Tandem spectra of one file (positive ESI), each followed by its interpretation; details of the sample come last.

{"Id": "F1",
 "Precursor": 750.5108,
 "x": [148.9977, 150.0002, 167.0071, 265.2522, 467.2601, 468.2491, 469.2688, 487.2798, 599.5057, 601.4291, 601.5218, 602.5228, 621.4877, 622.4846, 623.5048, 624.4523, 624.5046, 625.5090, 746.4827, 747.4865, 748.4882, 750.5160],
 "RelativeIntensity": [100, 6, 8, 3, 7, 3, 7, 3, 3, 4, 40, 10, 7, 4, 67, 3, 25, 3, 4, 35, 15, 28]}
Ion formula probably C41H75NaO8P+. The selected precursor is its M+1 isotope peak. Retention time: 779 s.

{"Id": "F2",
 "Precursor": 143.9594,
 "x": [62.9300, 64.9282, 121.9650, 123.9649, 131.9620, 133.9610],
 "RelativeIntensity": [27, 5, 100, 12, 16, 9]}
Reads as inorganic or metal-containing ion. Retention time: 775 s.

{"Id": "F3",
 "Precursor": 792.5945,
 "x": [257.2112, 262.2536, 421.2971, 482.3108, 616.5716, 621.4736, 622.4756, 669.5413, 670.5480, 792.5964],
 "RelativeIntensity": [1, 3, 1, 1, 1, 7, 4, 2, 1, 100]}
Likely the lipid HexCer 38:2;O3 (C44H83NO9, [M+Na]+). Another ion of the same compound would help confirm this. Retention time: 664 s.
Peak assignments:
  257.2112 C15H29O3+
  262.2536 C18H32N+
  421.2971 C28H39NO2+•
  482.3108 C26H44NO7+
  621.4736 C37H65O7+
  669.5413 C41H74NaO5+
  670.5480 C41H75NaO5+•
  792.5964 precursor

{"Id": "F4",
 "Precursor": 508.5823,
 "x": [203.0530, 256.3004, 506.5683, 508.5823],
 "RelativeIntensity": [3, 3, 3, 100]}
Ion formula probably C35H74N+. Retention time: 698 s.

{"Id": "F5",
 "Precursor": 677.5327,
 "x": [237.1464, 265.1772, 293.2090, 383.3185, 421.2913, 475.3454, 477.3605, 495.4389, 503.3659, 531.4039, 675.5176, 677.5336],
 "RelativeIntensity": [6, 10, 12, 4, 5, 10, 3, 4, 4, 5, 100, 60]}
Ion formula probably C39H74NaO7+. This scan alone may not settle the call. Retention time: 721 s.

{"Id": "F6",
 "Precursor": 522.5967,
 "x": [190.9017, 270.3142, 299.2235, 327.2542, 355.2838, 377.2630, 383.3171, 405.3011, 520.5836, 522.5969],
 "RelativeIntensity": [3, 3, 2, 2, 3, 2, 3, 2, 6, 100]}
Ion formula C36H76N+; adduct and structure open. This scan alone may not settle the call. Retention time: 647 s.

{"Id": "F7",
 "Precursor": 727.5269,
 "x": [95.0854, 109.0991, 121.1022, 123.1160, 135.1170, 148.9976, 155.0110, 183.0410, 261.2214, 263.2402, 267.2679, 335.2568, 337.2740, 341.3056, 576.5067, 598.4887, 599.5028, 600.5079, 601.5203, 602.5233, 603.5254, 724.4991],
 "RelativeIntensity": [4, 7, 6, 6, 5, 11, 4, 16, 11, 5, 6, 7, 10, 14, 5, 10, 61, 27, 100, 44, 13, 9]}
Tentatively CCCCCC=CCC=CCCCCCCCC(=O)OC(COC(=O)CCCCCCCC=CCCCCCCCC)COP(=O)(O)OCC or a related isomer (C41H75O8P, [M+H]+). Retention time: 632 s.
Peak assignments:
  95.0854 C7H11+
  123.1160 C9H15+
  135.1170 C10H15+
  155.0110 C3H8O5P+
  183.0410 C5H12O5P+
  261.2214 C18H29O+
  267.2679 C18H35O+
  335.2568 C21H35O3+
  337.2740 C21H37O3+
  341.3056 C21H41O3+
  599.5028 C39H67O4+
  601.5203 C39H69O4+
Candidates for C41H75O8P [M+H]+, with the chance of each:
  CCCCCC=CCC=CCCCCCCCC(=O)OC(COC(=O)CCCCCCCC=CCCCCCCCC)COP(=O)(O)OCC, p=0.59
  CCCCCC=CCC=CCCCCCCCCCC(=O)OC(COC(=O)CCCCCCCC=CCCCCCC)COP(=O)(O)OCC, p=0.04
  none of these, p=0.37

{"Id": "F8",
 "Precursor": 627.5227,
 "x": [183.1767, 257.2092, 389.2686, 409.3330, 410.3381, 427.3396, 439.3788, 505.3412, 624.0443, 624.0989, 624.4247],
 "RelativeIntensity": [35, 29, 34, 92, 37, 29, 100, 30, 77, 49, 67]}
Ion formula probably C37H71O7+. This scan alone may not settle the call. Much of the strong signal is not assigned to this ion. Retention time: 677 s.

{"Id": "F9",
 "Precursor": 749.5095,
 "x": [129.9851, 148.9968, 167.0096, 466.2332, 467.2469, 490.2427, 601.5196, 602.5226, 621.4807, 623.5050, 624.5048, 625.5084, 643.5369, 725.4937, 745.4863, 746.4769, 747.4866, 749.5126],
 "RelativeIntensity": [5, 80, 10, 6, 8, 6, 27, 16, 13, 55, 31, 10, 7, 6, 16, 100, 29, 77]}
Ion formula C41H75NaO8P+; adduct and structure open. This scan alone may not settle the call. Retention time: 772 s.

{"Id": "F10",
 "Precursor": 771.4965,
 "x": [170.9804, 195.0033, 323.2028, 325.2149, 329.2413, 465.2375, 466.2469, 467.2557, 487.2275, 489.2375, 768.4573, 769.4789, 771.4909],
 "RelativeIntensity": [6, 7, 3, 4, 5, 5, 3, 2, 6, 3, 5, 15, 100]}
Ion formula probably C43H73NaO8P+. Retention time: 697 s.

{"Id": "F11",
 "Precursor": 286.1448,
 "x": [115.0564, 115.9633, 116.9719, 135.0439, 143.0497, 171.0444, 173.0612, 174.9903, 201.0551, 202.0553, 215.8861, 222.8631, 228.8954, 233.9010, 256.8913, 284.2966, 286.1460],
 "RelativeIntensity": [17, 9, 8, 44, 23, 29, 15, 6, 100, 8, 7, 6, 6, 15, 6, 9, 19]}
Ion formula C17H20NO3+; adduct and structure open. Likely class: Benzodioxoles. This scan alone may not settle the call. Retention time: 597 s.
Peak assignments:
  135.0439 C8H7O2+
  143.0497 C10H7O+
  171.0444 C11H7O2+
  201.0551 C12H9O3+ loss of C5H11N
  286.1460 precursor

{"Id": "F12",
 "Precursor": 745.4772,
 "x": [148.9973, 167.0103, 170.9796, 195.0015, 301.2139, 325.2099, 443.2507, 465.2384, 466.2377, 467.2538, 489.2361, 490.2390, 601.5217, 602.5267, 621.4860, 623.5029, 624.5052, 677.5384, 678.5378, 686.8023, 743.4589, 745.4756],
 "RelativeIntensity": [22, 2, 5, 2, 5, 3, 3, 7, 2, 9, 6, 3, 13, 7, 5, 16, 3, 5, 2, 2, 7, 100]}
Ion C41H71NaO8P+, likely [M+Na]+ of C41H71O8P; structure open. This scan alone may not settle the call. Retention time: 723 s.
Peak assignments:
  148.9973 C2H7NaO4P+
  301.2139 C18H30NaO2+
  489.2361 C25H39NaO6P+
  602.5267 C39H70O4+•
  621.4860 C39H66NaO4+
  623.5029 C39H68NaO4+
  745.4756 precursor
Candidates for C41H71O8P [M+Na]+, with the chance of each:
  CCC=CCC=CCC=CCCCCCCCC(=O)OC(COC(=O)CCCCCCCC=CCC=CCCCCC)COP(=O)(O)OCC, p=0.30
  none of these, p=0.70

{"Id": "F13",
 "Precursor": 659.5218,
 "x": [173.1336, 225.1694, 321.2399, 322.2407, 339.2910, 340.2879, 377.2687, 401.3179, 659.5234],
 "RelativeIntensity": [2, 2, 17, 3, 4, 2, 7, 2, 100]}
Ion formula probably C39H72NaO6+. Another ion of the same compound would help confirm this. Retention time: 696 s.
Peak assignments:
  321.2399 C18H34NaO3+
  377.2687 C23H37O4+
  659.5234 precursor

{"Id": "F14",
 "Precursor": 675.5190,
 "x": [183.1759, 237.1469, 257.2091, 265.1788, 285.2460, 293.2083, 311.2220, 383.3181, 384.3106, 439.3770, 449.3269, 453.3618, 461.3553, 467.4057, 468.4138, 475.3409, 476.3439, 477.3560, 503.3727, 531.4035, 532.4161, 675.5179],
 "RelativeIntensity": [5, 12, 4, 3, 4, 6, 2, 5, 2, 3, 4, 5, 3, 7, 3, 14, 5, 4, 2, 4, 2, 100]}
Ion formula probably C39H72NaO7+. Retention time: 723 s.
Peak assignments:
  237.1469 C12H22NaO3+
  265.1788 C16H25O3+
  293.2083 C16H30NaO3+
  311.2220 C18H31O4+
  449.3269 C27H45O5+
  467.4057 C27H56NaO4+
  475.3409 C27H48NaO5+
  531.4035 C31H56NaO5+
  675.5179 precursor

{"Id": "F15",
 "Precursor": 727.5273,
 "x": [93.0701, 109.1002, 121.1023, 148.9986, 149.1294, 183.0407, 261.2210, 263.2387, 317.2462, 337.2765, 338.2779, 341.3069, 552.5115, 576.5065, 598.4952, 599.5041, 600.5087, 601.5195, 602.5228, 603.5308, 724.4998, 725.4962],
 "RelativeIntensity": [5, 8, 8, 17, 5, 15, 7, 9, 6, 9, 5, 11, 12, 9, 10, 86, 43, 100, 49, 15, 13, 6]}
Tentatively CCCCCC=CCC=CCCCCCCCC(=O)OC(COC(=O)CCCCCCCC=CCCCCCCCC)COP(=O)(O)OCC or a related isomer (C41H75O8P, [M+H]+). Retention time: 602 s.
Peak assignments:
  93.0701 C7H9+
  109.1002 C8H13+
  183.0407 C5H12O5P+
  261.2210 C18H29O+
  317.2462 C21H33O2+
  598.4952 C39H66O4+•
  599.5041 C39H67O4+
  600.5087 C39H68O4+•
  601.5195 C39H69O4+
Candidates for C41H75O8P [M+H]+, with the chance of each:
  CCCCCC=CCC=CCCCCCCCC(=O)OC(COC(=O)CCCCCCCC=CCCCCCCCC)COP(=O)(O)OCC, p=0.59
  CCCCCC=CCC=CCCCCCCCCCC(=O)OC(COC(=O)CCCCCCCC=CCCCCCC)COP(=O)(O)OCC, p=0.04
  none of these, p=0.37

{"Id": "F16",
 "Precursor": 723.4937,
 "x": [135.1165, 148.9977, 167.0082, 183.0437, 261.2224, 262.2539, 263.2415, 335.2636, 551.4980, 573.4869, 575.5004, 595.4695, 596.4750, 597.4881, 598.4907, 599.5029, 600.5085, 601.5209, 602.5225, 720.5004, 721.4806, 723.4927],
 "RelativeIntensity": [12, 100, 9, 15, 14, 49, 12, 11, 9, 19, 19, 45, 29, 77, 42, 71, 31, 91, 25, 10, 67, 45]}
Ion formula probably C41H72O8P+. This scan alone may not settle the call. Retention time: 644 s.

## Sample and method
Source given for the study: food metagenome
MS platform: maXis
Material: fresh young coconut
Method: dilution 1x
Data set: GFOP - subsets - Qemistree
Accession: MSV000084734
